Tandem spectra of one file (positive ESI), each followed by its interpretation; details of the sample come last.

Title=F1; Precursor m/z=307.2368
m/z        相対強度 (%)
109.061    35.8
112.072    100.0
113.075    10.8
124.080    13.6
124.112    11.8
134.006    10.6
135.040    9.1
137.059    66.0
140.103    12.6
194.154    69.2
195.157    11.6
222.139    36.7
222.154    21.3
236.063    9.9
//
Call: Tentative composition C18H31N2O2+. Some main peaks are unassigned, so the spectrum may be mixed. Elutes at 7.0 min.

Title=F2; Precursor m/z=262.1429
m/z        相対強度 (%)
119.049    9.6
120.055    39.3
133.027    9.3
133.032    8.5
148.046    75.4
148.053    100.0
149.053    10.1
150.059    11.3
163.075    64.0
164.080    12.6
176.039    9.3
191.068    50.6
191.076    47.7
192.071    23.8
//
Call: Ion formula C15H20NO3+; adduct and structure open. Elutes at 7.0 min.

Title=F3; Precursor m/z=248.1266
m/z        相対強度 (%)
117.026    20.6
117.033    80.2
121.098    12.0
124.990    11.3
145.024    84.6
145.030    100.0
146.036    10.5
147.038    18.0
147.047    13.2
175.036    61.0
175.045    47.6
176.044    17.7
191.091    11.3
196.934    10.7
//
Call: Ion C14H18NO3+, likely [M+H]+ of C14H17NO3; structure open. Some main peaks are unassigned, so the spectrum may be mixed. Elutes at 7.0 min.

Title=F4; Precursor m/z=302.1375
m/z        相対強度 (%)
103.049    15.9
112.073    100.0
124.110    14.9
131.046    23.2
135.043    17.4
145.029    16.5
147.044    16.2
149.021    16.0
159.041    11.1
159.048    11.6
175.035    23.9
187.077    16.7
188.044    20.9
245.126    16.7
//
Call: Tentative composition C17H20NO4+. Elutes at 7.1 min.

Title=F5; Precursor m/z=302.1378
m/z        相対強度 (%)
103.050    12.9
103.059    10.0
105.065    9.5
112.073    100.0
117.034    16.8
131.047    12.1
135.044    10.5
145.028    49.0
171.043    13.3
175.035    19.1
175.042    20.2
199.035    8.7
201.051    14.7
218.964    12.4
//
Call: Ion formula C17H20NO4+; adduct and structure open. Elutes at 7.1 min.

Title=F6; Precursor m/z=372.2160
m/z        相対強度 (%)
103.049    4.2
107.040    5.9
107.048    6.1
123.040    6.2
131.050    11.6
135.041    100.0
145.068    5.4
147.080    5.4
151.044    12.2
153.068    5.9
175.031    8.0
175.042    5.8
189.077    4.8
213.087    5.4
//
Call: Tentative composition C22H30NO4+. Some main peaks are unassigned, so the spectrum may be mixed. Elutes at 7.3 min.

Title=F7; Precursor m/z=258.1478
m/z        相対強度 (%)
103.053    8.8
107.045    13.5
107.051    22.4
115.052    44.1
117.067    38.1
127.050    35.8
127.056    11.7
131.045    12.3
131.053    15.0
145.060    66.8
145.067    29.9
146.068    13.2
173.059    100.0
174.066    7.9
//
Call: Tentative composition C16H20NO2+. This scan alone may not settle the call. Some main peaks are unassigned, so the spectrum may be mixed. Elutes at 7.3 min.

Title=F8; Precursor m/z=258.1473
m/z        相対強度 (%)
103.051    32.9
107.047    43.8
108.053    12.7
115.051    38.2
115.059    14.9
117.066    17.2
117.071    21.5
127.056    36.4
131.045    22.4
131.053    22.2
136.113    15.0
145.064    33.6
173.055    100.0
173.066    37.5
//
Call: Ion C16H20NO2+, likely [M+H]+ of C16H19NO2; structure open. Some main peaks are unassigned, so the spectrum may be mixed. Elutes at 7.3 min.

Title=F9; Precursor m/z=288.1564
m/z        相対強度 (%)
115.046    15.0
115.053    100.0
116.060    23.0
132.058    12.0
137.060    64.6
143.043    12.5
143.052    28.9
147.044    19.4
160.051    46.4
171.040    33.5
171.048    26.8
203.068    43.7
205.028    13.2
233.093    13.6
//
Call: Tentative composition C17H22NO3+. Estimated probability 0.84. Elutes at 7.4 min.
Assigned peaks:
- m/z 203.068 C12H11O3+ loss of C5H11N
- m/z 147.044 C9H7O2+
- m/z 137.060 C8H9O2+
- m/z 115.053 C9H7+

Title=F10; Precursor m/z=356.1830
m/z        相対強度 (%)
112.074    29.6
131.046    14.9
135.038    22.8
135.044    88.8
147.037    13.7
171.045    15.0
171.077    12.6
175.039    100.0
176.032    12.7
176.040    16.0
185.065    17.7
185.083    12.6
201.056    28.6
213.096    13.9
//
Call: Tentative composition C21H26NO4+. Estimated probability 0.62. Elutes at 7.4 min.
Assigned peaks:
- m/z 176.032 C9H6NO3+
- m/z 175.039 C10H7O3+
- m/z 135.044 C8H7O2+
- m/z 112.074 C6H10NO+

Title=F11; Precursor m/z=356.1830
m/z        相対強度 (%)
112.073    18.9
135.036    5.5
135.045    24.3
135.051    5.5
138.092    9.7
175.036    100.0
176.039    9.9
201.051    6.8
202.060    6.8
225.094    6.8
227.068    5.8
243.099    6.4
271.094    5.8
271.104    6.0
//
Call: Tentative composition C21H26NO4+. Some main peaks are unassigned, so the spectrum may be mixed. Elutes at 7.4 min.

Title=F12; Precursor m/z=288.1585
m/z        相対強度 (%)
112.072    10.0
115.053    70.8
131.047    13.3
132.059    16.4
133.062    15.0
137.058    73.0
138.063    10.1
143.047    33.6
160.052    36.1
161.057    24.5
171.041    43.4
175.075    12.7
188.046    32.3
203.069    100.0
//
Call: Ion formula C17H22NO3+; adduct and structure open. This scan alone may not settle the call. Estimated probability 0.97. Elutes at 7.4 min.
Assigned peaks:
- m/z 203.069 C12H11O3+ loss of C5H11N
- m/z 175.075 C11H11O2+
- m/z 137.058 C8H9O2+
- m/z 115.053 C9H7+

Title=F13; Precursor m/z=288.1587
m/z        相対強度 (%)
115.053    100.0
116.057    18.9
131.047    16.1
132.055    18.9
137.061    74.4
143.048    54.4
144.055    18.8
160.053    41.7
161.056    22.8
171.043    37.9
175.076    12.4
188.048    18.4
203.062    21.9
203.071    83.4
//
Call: Ion formula C17H22NO3+; adduct and structure open. This scan alone may not settle the call. Elutes at 7.4 min.

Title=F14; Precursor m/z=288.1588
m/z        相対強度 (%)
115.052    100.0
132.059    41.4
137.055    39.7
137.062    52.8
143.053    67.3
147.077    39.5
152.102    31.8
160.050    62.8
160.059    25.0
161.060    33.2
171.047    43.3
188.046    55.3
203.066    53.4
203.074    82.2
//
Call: Ion C17H22NO3+, likely [M+H]+ of C17H21NO3; structure open. Some main peaks are unassigned, so the spectrum may be mixed. Elutes at 7.4 min.

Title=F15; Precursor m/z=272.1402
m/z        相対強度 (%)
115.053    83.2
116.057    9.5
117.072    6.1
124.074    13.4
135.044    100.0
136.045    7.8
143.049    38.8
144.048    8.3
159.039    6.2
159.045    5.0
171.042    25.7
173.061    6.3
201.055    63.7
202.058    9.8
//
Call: Ranked ion formulas (unconfirmed): C14H23ClNO2+, score 0.29; C15H18N3O2+, score 0.10. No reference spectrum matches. Elutes at 7.5 min.

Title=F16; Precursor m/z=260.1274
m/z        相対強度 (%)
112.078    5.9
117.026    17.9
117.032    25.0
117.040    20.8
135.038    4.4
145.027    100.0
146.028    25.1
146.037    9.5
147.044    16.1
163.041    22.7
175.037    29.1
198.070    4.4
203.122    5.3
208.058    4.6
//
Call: Likely Ilepcimide, O=C(C=Cc1ccc2c(c1)OCO2)N1CCCCC1 (C15H17NO3, [M+H]+). Likely class: Benzodioxoles. Estimated probability 0.87. Elutes at 7.5 min.
Assigned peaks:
- m/z 175.037 C10H7O3+ (*C(=O)C=Cc1ccc2c(c1)OCO2)
- m/z 147.044 C9H7O2+ coumaroyl acylium
- m/z 145.027 C9H5O2+
- m/z 117.032 C8H5O+
Chance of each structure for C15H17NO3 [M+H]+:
- 87% Ilepcimide, O=C(C=Cc1ccc2c(c1)OCO2)N1CCCCC1
- 13% other

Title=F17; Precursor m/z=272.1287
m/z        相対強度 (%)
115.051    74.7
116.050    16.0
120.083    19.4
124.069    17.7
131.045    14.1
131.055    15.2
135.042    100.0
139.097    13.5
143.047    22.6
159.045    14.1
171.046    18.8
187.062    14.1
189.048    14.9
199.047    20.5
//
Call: Ion C16H18NO3+, likely [M+H]+ of C16H17NO3; structure open. Some main peaks are unassigned, so the spectrum may be mixed. Elutes at 7.5 min.

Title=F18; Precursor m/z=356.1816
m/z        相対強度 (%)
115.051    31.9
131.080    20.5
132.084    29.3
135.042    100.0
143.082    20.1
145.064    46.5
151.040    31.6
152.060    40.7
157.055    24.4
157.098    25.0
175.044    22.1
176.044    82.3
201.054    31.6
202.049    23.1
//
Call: Small ions: 131.080 C5H11N2O2+. Formula: undetermined. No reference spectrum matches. Elutes at 7.5 min.

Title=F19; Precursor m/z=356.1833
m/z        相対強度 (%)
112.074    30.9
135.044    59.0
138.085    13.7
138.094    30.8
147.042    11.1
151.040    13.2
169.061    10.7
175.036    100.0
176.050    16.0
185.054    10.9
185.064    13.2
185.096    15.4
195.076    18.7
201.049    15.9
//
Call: Tentative composition C21H26NO4+. Some main peaks are unassigned, so the spectrum may be mixed. Elutes at 7.6 min.

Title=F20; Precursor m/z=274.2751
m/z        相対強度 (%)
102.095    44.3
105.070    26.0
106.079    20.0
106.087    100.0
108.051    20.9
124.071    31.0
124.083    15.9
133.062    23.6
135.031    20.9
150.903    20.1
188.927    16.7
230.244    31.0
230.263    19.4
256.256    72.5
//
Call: Small ions: 106.087 C4H12NO2+. Formula: undetermined. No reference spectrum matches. Elutes at 7.6 min.

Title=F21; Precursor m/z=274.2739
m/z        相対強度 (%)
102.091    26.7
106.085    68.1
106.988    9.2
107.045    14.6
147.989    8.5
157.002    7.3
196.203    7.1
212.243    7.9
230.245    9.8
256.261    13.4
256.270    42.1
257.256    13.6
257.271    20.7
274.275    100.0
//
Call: Tentative composition C16H36NO2+. Estimated probability 0.88. Elutes at 7.6 min.
Assigned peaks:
- m/z 274.275 C16H36NO2+ (precursor)
- m/z 256.261 C16H34NO+ loss of H2O
- m/z 230.245 C14H32NO+ loss of C2H4O
- m/z 196.203 C13H26N+ loss of C3H10O2
- m/z 106.085 C4H12NO2+
- m/z 102.091 C5H12NO+
Chance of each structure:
- 30% Palmitic acid, CCCCCCCCCCCCCCCC(=O)O as [M+NH4]+
- 7% Lauryldiethanolamine, CCCCCCCCCCCCN(CCO)CCO as [M+H]+
- 63% other

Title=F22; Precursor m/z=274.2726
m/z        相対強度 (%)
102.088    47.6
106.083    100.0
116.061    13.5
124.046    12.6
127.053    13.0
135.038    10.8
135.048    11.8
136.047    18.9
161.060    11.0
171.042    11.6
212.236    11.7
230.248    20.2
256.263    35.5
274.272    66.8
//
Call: Tentative composition C16H36NO2+. Some main peaks are unassigned, so the spectrum may be mixed. Elutes at 7.6 min.

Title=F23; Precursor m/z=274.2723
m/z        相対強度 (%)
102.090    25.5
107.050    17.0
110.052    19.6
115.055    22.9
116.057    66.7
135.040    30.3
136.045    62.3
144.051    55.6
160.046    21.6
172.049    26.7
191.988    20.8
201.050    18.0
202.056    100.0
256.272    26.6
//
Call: Tentative composition C16H36NO2+. This scan alone may not settle the call. Some main peaks are unassigned, so the spectrum may be mixed. Elutes at 7.6 min.

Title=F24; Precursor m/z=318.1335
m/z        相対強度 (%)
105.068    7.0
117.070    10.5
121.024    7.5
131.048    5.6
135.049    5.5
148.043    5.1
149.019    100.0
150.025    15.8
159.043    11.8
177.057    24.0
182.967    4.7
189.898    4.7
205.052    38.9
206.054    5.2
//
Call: Tentative composition C17H20NO5+. This ion alone may not settle the call. Some main peaks are unassigned, so the spectrum may be mixed. Elutes at 7.7 min.

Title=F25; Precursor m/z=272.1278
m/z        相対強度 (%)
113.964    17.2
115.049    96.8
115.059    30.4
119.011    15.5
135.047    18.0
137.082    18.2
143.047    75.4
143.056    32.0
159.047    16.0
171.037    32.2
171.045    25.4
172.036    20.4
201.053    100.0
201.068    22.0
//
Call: [M+H]+ of C16H17NO3; best candidate, uncertain: Piperyline, O=C(C=CC=Cc1ccc2c(c1)OCO2)N1CCCC1. Some main peaks are unassigned, so the spectrum may be mixed. Elutes at 7.7 min.

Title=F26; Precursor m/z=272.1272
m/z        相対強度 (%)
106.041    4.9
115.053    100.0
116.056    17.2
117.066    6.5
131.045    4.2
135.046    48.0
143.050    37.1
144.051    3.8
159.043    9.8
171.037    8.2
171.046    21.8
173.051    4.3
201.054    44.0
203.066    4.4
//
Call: Ion formula C16H18NO3+; adduct and structure open. Likely class: Benzodioxoles. This scan alone may not settle the call. Estimated probability 0.98. Elutes at 7.9 min.
Assigned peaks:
- m/z 201.054 C12H9O3+ loss of C4H9N
- m/z 159.043 C10H7O2+
- m/z 115.053 C9H7+

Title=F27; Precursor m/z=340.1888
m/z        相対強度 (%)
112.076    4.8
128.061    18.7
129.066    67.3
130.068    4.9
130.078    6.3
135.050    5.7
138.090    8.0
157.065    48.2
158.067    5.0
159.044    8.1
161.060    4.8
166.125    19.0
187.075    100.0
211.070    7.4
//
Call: Tentative composition C21H26NO3+. Estimated probability 0.51. Elutes at 7.9 min.
Assigned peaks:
- m/z 187.075 C12H11O2+
- m/z 161.060 C10H9O2+
- m/z 159.044 C10H7O2+
- m/z 157.065 C11H9O+
- m/z 138.090 C8H12NO+
- m/z 112.076 C6H10NO+

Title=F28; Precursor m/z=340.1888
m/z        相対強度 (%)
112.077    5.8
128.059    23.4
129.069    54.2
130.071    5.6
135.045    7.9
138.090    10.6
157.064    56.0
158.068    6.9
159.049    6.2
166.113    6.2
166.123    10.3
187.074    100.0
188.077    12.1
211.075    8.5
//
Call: Tentative composition C21H26NO3+. Estimated probability 0.51. Elutes at 7.9 min.
Assigned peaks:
- m/z 211.075 C14H11O2+
- m/z 187.074 C12H11O2+
- m/z 166.123 C10H16NO+
- m/z 157.064 C11H9O+
- m/z 138.090 C8H12NO+
- m/z 129.069 C10H9+

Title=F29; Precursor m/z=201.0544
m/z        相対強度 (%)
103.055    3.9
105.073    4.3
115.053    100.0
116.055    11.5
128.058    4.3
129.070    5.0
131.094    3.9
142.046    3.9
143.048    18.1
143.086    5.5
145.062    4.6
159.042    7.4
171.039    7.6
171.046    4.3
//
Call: Tentative composition C12H9O3+. The call may need more than this one scan. Estimated probability 0.56. Elutes at 8.1 min.
Assigned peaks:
- m/z 159.042 C10H7O2+ loss of C2H2O
- m/z 143.048 C10H7O+ loss of C2H2O2
- m/z 129.070 C10H9+ loss of C2O3
- m/z 115.053 C9H7+ loss of C3H2O3
Chance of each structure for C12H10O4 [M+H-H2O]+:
- 30% Piperic Acid, O=C(O)C=CC=Cc1ccc2c(c1)OCO2
- 70% other

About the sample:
MS platform: Xevo G2 Q-Tof
Material: plant
Method: positive ion mode, Xevo G2 Q-TOF, C18 LC-MS/MS
Extract: methanol extract
Project: LC-MS/MS data from 337 Medicinal Plants listed in Korean Pharmacopeia
MassIVE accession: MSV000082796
